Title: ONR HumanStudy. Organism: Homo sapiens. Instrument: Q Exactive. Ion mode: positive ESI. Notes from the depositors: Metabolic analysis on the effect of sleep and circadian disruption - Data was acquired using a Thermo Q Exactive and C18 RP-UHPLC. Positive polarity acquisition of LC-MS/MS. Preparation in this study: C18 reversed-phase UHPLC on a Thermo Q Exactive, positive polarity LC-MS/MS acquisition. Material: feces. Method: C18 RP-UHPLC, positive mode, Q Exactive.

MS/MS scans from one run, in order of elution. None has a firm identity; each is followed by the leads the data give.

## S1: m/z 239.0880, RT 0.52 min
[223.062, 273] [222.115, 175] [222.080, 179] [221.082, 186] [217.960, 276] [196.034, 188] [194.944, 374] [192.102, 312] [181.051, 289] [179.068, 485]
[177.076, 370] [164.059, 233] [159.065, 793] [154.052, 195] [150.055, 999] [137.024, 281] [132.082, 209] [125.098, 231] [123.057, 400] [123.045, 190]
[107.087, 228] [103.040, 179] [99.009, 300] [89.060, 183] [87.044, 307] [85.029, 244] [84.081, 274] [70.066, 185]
Losses from the precursor: C2H4O2 to 179.068. Low-mass fragments fit 107.087 C8H11+, 99.009 C4H3O3+, 89.060 C4H9O2+, 87.044 C4H7O2+, 85.029 C4H5O2+, 70.066 C4H8N+. Commonly read as 89.060 (polyethylene glycol unit), 70.066 (proline immonium), though other structures fit.

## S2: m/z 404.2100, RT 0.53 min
[344.210, 66] [343.141, 29] [275.175, 59] [259.150, 26] [258.144, 192](C11H20N3O4+) [212.113, 55] [211.111, 245] [211.089, 35] [183.113, 162](C9H15N2O2+) [176.103, 171](C6H14N3O3+)
[159.076, 234](C6H11N2O3+) [123.045, 26] [122.098, 75](C8H12N+) [116.071, 27] [115.087, 117](C5H11N2O+) [113.072, 62](C5H9N2O+) [110.072, 33] [105.070, 50](C8H9+) [102.092, 26] [102.056, 28]
[97.029, 69](C5H5O2+) [86.097, 31] [85.029, 33] [84.045, 28] [73.085, 41] [72.081, 999](C4H10N+) [70.066, 82](C4H8N+) [60.045, 26]
Tentatively CC(C)C(NC(=O)C(N)CCC(=O)O)C(=O)NC(CCCNC(N)=O)C(=O)O or a related isomer (C16H29N5O7, [M+H]+). Estimated probability 0.51.
Structure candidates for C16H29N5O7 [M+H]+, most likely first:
  0.51 CC(C)C(NC(=O)C(N)CCC(=O)O)C(=O)NC(CCCNC(N)=O)C(=O)O
  0.49 none of these

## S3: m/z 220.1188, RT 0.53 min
[220.117, 152](C9H18NO5+ (precursor)) [203.092, 224](C9H15O5+ (NH3 lost)) [202.107, 169](C9H16NO4+ (H2O lost)) [196.940, 266] [186.084, 151] [185.081, 999](C9H13O4+ (H2O + NH3 lost)) [184.099, 135] [176.118, 157] [175.087, 233] [172.952, 122]
[167.070, 278](C9H11O3+ (2 H2O + NH3 lost)) [149.060, 239](C9H9O2+ (H9NO3 lost)) [143.070, 312](C7H11O3+ (C2H7NO2 lost)) [141.057, 116] [139.076, 198](C8H11O2+ (CH7NO3 lost)) [137.025, 106] [127.040, 102](C6H7O3+ (C3H11NO2 lost)) [125.061, 206](C7H9O2+ (C2H9NO3 lost)) [122.060, 213](C7H8NO+ (C2H10O4 lost)) [121.065, 281](C8H9O+ (CH9NO4 lost))
[116.035, 90](C4H6NO3+) [107.050, 97](C7H7O+) [101.024, 116](C4H5O3+) [97.029, 118](C5H5O2+) [95.061, 109] [95.050, 99](C6H7O+) [90.055, 594](C3H8NO2+) [85.028, 199](C4H5O2+)
C9H18NO5+; most likely C9H17NO5 as [M+H]+. No structure assigned. Estimated probability 0.77.
Structure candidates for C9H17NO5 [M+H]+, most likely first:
  0.27 pantothenic acid, CC(C)(CO)C(O)C(=O)NCCC(=O)O
  0.73 none of these

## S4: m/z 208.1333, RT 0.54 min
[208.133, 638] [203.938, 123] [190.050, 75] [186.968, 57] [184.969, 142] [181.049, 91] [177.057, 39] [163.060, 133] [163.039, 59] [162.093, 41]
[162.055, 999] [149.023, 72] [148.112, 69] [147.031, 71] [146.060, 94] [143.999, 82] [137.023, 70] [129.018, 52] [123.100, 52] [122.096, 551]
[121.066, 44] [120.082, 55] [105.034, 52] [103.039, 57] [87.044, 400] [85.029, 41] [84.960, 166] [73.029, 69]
Tentative composition C12H18NO2+. A better scan would help confirm this.

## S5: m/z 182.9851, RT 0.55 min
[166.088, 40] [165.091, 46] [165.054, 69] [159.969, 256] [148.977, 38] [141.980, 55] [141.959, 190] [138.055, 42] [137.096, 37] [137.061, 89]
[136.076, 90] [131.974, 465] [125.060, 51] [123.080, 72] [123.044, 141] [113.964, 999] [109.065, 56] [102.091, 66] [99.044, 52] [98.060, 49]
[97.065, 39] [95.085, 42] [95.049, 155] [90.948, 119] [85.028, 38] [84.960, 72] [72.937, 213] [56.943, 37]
Reads as inorganic or metal-containing ion. A better scan would help confirm this. Estimated probability 0.78.

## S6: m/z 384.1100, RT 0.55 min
[253.075, 124] [252.072, 999](C9H10N5O4+) [252.048, 57] [234.066, 65] [217.070, 95] [212.094, 35] [206.070, 61](C13H8N3+) [192.054, 43] [175.062, 38] [162.077, 82]
[161.061, 40](C10H9O2+) [158.054, 23] [157.049, 382] [136.062, 71] [127.040, 56](C6H7O3+) [123.101, 51] [122.096, 327](C8H12N+) [115.039, 99](C5H7O3+) [106.074, 22] [105.070, 248](C8H9+)
[104.108, 24] [97.028, 262](C5H5O2+) [85.028, 131](C4H5O2+) [84.081, 23] [73.029, 30] [70.066, 23] [69.034, 52](C4H5O+) [57.034, 47](C3H5O+)
Tentatively S-N6-succinyladenosine, O=C(O)CC(Nc1ncnc2c1ncn2C1OC(CO)C(O)C1O)C(=O)O or a related isomer (C14H17N5O8, [M+H]+). Estimated probability 0.59.
Structure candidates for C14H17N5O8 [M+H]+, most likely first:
  0.33 S-N6-succinyladenosine, O=C(O)CC(Nc1ncnc2c1ncn2C1OC(CO)C(O)C1O)C(=O)O
  0.67 none of these

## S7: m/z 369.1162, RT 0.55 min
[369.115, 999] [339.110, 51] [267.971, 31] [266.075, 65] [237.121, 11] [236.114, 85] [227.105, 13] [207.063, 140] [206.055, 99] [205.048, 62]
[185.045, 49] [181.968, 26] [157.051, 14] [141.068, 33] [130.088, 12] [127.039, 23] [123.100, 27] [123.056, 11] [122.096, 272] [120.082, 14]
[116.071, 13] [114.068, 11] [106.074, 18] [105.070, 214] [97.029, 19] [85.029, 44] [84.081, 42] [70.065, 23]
Losses from the precursor: C6H10O5 to 207.063. Low-mass fragments fit 122.096 C8H12N+, 120.082 C8H10N+, 105.070 C8H9+, 85.029 C4H5O2+, 84.081 C5H10N+, 70.065 C4H8N+. Commonly read as 84.081 (lysine or pipecolate immonium), though other structures fit.

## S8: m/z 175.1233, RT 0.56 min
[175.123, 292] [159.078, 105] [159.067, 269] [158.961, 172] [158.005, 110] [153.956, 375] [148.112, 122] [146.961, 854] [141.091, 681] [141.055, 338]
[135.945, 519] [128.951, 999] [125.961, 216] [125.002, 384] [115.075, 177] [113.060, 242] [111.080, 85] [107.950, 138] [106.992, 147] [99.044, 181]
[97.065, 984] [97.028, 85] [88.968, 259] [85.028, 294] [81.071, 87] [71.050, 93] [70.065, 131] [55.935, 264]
Losses from the precursor: HCN to 148.112. Low-mass fragments fit 148.112 C10H14N+, 81.071 C6H9+, 70.065 C4H8N+.

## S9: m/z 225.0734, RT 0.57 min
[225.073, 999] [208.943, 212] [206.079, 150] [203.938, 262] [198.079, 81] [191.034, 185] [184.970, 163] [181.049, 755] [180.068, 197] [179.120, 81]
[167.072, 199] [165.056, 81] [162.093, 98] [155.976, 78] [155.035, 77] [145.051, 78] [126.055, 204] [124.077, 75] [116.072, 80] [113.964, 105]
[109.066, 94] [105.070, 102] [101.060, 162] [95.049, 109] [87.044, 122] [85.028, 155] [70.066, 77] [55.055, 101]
Low-mass fragments fit 109.066 C7H9O+, 87.044 C4H7O2+, 85.028 C4H5O2+, 70.066 C4H8N+, 55.055 C4H7+.

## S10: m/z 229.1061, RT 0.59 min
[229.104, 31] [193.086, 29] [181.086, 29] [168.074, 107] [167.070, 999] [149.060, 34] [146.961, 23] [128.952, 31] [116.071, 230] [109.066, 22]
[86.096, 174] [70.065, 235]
Low-mass fragments fit 86.096 C5H12N+, 70.065 C4H8N+. Commonly read as 86.096 (leucine or isoleucine immonium), 70.065 (proline immonium), though other structures fit.

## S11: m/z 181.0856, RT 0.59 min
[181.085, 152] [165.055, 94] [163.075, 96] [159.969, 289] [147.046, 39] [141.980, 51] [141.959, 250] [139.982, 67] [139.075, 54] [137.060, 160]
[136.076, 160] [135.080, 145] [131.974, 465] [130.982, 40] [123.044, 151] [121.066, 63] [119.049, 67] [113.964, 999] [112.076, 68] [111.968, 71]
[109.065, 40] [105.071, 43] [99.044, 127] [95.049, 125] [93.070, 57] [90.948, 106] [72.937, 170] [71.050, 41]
Tentative composition C10H13O3+. Some main peaks are unassigned, so the spectrum may be mixed.

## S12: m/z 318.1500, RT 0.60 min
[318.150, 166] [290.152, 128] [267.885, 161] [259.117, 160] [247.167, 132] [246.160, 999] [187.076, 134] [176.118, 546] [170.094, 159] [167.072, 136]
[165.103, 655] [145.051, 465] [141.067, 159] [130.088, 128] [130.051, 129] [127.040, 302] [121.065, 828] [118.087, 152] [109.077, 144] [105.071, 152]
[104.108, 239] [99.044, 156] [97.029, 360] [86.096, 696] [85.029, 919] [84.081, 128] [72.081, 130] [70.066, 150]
Candidate ion formulas, none certain: C18H24NO2S+, score 0.15. Low-mass fragments fit 130.088 C6H12NO2+, 118.087 C5H12NO2+, 109.077 C6H9N2+, 105.071 C8H9+, 104.108 C5H14NO+, 86.096 C5H12N+, 85.029 C4H5O2+, 84.081 C5H10N+, 72.081 C4H10N+, 70.066 C4H8N+. Commonly read as 104.108 (choline), 86.096 (leucine or isoleucine immonium), 70.066 (proline immonium), though other structures fit.

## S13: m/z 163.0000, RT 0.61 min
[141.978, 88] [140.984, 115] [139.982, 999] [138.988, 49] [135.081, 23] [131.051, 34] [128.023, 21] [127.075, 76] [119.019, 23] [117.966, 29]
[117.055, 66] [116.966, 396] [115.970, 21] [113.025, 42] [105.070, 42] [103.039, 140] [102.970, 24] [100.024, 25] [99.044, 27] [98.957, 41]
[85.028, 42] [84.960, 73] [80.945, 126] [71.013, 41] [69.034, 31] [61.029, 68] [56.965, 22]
Reads as inorganic or metal-containing ion. Estimated probability 0.80.

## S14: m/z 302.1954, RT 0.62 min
[302.195, 269](C15H28NO5+ (precursor)) [211.060, 95] [181.049, 28] [179.034, 21] [167.070, 31] [165.055, 23] [151.039, 171](C8H7O3+) [147.044, 43](C9H7O2+) [141.055, 66](C7H9O3+) [139.039, 29]
[138.063, 53] [137.060, 999](C8H9O2+) [123.117, 131](C9H15+) [123.044, 72](C7H7O2+) [103.095, 22] [102.091, 452](C5H12NO+) [86.096, 34] [85.029, 41](C4H5O2+) [84.081, 32] [81.070, 42](C6H9+)
[62.060, 28]
[M+H]+ of C15H27NO5; best candidate, uncertain: CC1(C)CC(OC(=O)CCC(=O)O)CC(C)(C)N1CCO. A better scan would help confirm this. Estimated probability 0.66.
Structure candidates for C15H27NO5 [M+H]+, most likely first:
  0.66 CC1(C)CC(OC(=O)CCC(=O)O)CC(C)(C)N1CCO
  0.34 none of these

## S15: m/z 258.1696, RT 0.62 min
[258.169, 999](C13H24NO4+ (precursor)) [242.178, 304] [240.162, 102] [234.952, 354] [224.168, 114] [217.963, 126] [198.152, 54] [194.946, 134] [181.087, 54](C10H13O3+ (C3H11NO lost)) [172.954, 138]
[167.072, 95] [135.082, 55] [130.087, 225](C6H12NO2+) [128.072, 81](C6H10NO2+) [123.118, 202](C9H15+) [123.082, 100] [118.087, 99](C5H12NO2+) [111.081, 57](C7H11O+) [111.044, 58](C6H7O2+) [109.066, 105](C7H9O+)
[104.108, 106](C5H14NO+) [99.045, 95](C5H7O2+) [97.029, 94](C5H5O2+) [95.050, 99](C6H7O+) [84.081, 314](C5H10N+) [83.050, 57](C5H7O+) [81.071, 102](C6H9+) [58.066, 519](C3H8N+)
Tentative composition C13H24NO4+. Estimated probability 0.67.
